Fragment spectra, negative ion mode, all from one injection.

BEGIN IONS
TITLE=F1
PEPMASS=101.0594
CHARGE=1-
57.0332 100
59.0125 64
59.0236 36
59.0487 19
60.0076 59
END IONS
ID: Precursor loses C2H2O to 59.0487, C3H6 to 59.0125. RT 12.3 min. CE 35.

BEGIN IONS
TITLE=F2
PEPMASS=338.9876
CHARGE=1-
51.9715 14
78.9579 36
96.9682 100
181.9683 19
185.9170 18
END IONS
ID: Ion C6H13O12P2-, likely [M-H]- of C6H14O12P2; structure open. RT 12.4 min. CE 35.

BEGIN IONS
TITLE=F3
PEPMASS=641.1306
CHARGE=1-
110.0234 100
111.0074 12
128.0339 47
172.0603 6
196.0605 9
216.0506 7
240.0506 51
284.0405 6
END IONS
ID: Ion formula C22H29N2O20-; adduct and structure open. Another ion of the same compound would help confirm this. RT 12.4 min. CE 35.

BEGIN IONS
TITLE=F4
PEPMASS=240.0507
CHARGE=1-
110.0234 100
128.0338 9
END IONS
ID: Ion formula C10H10NO6-; adduct and structure open. This scan alone may not settle the call. RT 12.4 min. CE 35.

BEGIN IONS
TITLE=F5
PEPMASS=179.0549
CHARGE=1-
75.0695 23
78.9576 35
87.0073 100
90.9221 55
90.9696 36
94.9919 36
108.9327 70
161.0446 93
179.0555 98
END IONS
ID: Ion formula probably C6H11O6-. This scan alone may not settle the call. RT 12.5 min. CE 35.

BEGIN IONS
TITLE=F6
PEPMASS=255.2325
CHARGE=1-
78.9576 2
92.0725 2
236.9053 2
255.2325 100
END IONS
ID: Ion formula C16H31O2-; adduct and structure open. RT 12.6 min. CE 35.

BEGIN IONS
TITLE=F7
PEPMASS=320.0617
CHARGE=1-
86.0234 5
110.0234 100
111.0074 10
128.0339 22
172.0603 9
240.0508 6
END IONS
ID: Ion formula C11H14NO10-; adduct and structure open. Another ion of the same compound would help confirm this. RT 12.6 min. CE 35.

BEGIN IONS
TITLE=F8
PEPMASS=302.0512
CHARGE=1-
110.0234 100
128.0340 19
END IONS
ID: Ion formula probably C11H12NO9-. Another ion of the same compound would help confirm this. RT 12.6 min. CE 35.

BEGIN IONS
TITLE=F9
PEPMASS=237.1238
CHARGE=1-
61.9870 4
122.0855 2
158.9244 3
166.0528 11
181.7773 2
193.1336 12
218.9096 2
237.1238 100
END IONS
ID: Ion formula probably C12H17N2O3-. This scan alone may not settle the call. RT 12.8 min. CE 35.

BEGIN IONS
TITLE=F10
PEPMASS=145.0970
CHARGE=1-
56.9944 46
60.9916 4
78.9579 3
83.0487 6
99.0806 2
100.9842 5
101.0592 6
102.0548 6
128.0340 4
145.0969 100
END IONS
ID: Ion formula probably C6H13N2O2-. Possibly formed in the source. RT 12.8 min. CE 35.

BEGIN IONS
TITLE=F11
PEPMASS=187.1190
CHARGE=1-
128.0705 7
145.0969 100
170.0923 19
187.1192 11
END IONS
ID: [M-H]- of C7H16N4O2; best candidate, uncertain: Homoarginine, N=C(N)NCCCCC(N)C(=O)O. RT 13.0 min. CE 35.

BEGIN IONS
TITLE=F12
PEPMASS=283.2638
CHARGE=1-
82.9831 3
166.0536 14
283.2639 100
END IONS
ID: Ion formula C18H35O2-; adduct and structure open. This scan alone may not settle the call. RT 13.0 min. CE 35.

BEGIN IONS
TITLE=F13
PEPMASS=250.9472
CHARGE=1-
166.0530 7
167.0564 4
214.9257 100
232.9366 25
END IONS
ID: Likely inorganic or metal-containing ion. RT 13.0 min. CE 35.

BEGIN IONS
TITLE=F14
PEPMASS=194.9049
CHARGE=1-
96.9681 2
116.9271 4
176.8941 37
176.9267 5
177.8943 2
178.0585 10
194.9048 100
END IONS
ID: Likely inorganic or metal-containing ion. RT 13.1 min. CE 35.

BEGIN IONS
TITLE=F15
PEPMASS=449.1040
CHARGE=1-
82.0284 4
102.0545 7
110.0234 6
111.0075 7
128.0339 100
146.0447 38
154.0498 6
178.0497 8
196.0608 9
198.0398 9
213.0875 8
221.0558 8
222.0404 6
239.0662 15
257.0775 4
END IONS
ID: Ion formula probably C16H21N2O13-. RT 13.2 min. CE 35.

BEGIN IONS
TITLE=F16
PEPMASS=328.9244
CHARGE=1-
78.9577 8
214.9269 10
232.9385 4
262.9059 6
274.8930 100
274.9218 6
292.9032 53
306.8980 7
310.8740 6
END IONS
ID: Likely inorganic or metal-containing ion. RT 13.2 min. CE 35.

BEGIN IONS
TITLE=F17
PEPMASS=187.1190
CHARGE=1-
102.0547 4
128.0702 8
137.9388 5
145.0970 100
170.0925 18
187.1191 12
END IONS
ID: [M-H]- of C7H16N4O2; best candidate, uncertain: Homoarginine, N=C(N)NCCCCC(N)C(=O)O. RT 13.4 min. CE 35.

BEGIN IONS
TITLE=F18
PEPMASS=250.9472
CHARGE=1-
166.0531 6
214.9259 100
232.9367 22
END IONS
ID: Likely inorganic or metal-containing ion. RT 13.4 min. CE 35.

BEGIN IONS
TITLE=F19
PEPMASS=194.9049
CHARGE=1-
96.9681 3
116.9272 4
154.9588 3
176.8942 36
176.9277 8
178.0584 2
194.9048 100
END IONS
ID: Likely inorganic or metal-containing ion. RT 13.5 min. CE 35.

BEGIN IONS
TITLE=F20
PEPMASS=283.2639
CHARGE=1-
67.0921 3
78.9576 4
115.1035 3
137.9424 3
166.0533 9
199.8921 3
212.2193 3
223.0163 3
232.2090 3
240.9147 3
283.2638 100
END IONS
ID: Ion formula probably C18H35O2-. RT 13.5 min. CE 35.

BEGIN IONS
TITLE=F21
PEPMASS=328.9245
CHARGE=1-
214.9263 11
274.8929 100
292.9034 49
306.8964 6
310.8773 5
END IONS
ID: Likely inorganic or metal-containing ion. RT 13.6 min. CE 35.

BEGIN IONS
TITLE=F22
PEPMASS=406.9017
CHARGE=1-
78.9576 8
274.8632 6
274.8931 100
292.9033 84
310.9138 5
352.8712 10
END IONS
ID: Likely inorganic or metal-containing ion. RT 13.7 min. CE 35.

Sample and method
Sample origin: Mus musculus
Mass spectrometer: Thermo Q Exactive Orbitrap
Preparation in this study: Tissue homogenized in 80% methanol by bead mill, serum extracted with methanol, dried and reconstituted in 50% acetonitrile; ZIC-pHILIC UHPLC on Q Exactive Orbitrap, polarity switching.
Health: normal pregnancy (euglycemic)
Material: fetal brain
Time: embryonic day 15
Genotype: wild type dam
Treatment: 13C-glucose infusion of dam for 3 hours
Study: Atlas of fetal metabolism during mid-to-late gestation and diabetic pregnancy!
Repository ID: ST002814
